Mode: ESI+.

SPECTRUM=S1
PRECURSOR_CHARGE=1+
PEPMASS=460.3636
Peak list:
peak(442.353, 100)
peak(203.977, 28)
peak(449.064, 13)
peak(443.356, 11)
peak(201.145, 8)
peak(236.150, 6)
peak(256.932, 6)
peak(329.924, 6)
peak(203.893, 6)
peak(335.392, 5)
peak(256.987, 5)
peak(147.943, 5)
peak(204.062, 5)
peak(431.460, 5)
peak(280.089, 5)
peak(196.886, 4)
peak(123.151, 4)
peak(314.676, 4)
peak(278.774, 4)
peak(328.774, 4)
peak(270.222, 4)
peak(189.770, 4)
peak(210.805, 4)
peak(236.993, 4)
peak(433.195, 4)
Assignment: Ion formula probably C25H50NO6+. Observed at 36.4 min.
Annotated peaks: 442.353 C25H48NO5+; 236.150 C10H22NO5+

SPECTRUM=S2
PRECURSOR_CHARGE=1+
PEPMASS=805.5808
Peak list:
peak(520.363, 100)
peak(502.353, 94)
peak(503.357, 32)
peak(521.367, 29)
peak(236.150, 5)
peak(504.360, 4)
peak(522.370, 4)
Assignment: Ion formula probably C50H78NO7+. Observed at 36.5 min.

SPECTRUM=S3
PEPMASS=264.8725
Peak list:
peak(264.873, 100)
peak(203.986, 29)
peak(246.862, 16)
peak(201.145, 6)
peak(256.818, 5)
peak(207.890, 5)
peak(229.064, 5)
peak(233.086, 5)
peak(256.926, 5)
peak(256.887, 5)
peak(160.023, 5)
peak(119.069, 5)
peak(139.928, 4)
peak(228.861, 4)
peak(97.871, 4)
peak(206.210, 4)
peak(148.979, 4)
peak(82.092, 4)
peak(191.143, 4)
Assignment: Likely inorganic or metal-containing ion. Observed at 38.5 min.

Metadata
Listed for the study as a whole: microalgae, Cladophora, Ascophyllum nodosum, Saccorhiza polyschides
Mass spectrometer: LTQ Orbitrap
Preparation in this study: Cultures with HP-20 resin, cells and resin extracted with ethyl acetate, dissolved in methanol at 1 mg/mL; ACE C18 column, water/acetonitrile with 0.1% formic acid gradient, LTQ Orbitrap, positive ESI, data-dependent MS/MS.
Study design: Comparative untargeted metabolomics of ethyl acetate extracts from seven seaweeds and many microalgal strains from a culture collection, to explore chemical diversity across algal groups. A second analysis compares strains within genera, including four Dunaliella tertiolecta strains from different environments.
This injection: extract: ethyl acetate; strain: CCAP 860-7; material: microalgal culture extract
Project: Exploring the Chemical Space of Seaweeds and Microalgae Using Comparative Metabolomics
